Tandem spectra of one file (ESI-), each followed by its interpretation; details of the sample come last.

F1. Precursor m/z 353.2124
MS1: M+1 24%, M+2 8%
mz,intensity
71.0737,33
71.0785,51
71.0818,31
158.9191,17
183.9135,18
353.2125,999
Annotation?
Ion formula probably C23H29O3-. A better scan would help confirm this. It comes off at 27.7 min. Collision energy 21.5.

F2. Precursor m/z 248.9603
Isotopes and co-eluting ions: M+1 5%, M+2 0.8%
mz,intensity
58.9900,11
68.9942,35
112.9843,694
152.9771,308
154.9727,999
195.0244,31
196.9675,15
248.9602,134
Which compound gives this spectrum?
Reads as inorganic or metal-containing ion. It comes off at 27.7 min. Collision energy 21.5.

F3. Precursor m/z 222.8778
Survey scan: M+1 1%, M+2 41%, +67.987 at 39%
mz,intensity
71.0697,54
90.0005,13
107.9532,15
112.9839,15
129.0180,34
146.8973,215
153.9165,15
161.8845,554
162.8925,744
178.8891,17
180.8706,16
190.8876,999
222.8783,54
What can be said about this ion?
Reads as inorganic or metal-containing ion. It comes off at 27.7 min. Collision energy 21.5.

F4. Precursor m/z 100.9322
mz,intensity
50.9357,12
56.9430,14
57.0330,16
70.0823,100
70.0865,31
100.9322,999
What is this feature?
Reads as inorganic or metal-containing ion. A better scan would help confirm this. It comes off at 27.7 min. Collision energy 21.5.

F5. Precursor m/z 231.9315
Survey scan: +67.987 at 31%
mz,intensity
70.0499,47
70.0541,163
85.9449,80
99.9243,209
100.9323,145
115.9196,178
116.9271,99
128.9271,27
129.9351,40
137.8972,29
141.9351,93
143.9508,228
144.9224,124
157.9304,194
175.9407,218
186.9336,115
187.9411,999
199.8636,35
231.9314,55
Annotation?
Reads as inorganic or metal-containing ion. It comes off at 27.7 min. Collision energy 21.5.

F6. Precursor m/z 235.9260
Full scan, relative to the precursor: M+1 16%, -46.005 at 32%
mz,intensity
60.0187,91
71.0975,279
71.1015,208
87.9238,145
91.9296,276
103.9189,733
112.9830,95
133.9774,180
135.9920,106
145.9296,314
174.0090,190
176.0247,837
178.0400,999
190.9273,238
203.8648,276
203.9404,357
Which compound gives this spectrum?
Reads as inorganic or metal-containing ion. It comes off at 27.7 min. Collision energy 21.5.

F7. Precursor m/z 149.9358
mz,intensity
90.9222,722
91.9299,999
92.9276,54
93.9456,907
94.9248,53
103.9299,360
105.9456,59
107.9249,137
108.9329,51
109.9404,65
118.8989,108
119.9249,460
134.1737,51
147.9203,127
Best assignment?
Reads as inorganic or metal-containing ion. It comes off at 27.7 min. Collision energy 21.5.

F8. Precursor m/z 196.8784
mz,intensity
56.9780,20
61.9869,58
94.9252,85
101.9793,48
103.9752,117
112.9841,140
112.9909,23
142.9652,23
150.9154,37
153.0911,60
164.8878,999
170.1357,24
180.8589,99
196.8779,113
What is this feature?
Reads as inorganic or metal-containing ion. It comes off at 27.7 min. Collision energy 21.5.

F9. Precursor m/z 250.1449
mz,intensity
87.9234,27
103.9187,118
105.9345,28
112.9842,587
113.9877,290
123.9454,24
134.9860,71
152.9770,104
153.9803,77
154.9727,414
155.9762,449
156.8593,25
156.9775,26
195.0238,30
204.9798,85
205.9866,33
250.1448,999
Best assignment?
Reads as inorganic or metal-containing ion. The spectrum may be mixed. It comes off at 27.7 min. Collision energy 21.5.

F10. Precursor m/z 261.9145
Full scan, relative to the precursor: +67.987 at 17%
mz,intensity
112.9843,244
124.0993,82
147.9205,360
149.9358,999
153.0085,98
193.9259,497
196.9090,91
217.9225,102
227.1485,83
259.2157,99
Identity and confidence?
Reads as inorganic or metal-containing ion. It comes off at 27.7 min. Collision energy 21.5.

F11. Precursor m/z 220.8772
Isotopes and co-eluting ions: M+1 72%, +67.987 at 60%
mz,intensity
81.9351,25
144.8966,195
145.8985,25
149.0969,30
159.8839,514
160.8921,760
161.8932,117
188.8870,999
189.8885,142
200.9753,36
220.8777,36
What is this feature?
Reads as inorganic or metal-containing ion. It comes off at 27.7 min. Collision energy 21.5.

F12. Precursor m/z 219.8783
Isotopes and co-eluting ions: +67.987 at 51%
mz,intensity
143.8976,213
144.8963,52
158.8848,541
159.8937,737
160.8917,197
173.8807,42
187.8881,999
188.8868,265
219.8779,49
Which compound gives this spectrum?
Reads as inorganic or metal-containing ion. It comes off at 27.7 min. Collision energy 21.5.

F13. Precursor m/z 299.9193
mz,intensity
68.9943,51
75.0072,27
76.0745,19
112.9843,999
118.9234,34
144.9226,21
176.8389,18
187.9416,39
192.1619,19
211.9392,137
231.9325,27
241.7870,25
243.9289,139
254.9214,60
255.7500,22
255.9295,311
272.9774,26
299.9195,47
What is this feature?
Reads as inorganic or metal-containing ion. It comes off at 27.7 min. Collision energy 21.5.

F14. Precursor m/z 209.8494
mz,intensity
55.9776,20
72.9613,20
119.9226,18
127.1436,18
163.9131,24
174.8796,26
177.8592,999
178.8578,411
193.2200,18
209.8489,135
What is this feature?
Reads as inorganic or metal-containing ion. It comes off at 27.8 min. Collision energy 21.5.

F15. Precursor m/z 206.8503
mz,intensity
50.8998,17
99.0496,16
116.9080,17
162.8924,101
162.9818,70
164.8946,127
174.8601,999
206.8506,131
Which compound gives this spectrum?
Reads as inorganic or metal-containing ion. The spectrum may be mixed. It comes off at 27.8 min. Collision energy 21.5.

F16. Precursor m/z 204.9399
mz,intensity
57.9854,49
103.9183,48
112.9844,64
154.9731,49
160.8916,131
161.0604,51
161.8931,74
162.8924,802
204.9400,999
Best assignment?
Reads as inorganic or metal-containing ion. A better scan would help confirm this. It comes off at 27.8 min. Collision energy 21.5.

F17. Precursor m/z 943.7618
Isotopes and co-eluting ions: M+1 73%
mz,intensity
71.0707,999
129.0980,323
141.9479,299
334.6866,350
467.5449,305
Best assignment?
Ion formula probably C58H103O9-. A better scan would help confirm this. It comes off at 27.8 min. Collision energy 21.5.

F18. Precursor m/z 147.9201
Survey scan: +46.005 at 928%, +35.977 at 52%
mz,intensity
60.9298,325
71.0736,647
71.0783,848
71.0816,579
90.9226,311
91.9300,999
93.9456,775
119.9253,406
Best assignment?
Reads as inorganic or metal-containing ion. A better scan would help confirm this. It comes off at 27.8 min. Collision energy 21.5.

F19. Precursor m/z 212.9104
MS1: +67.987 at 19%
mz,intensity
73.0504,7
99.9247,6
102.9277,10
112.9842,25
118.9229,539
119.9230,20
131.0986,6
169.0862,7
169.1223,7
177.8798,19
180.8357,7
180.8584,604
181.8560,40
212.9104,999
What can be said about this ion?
Reads as inorganic or metal-containing ion. It comes off at 27.8 min. Collision energy 21.5.

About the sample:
Source: Solanum lycopersicum
Instrument: Thermo Q Exactive Plus Orbitrap
Study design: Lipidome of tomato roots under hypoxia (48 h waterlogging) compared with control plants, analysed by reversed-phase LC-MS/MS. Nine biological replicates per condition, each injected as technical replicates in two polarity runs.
This injection: extract: isopropanol/chloroform/methanol lipid extraction; method: C30 reversed phase, negative mode; material: roots; strain: Moneymaker; treatment: hypoxia (48 h waterlogging)
Dataset: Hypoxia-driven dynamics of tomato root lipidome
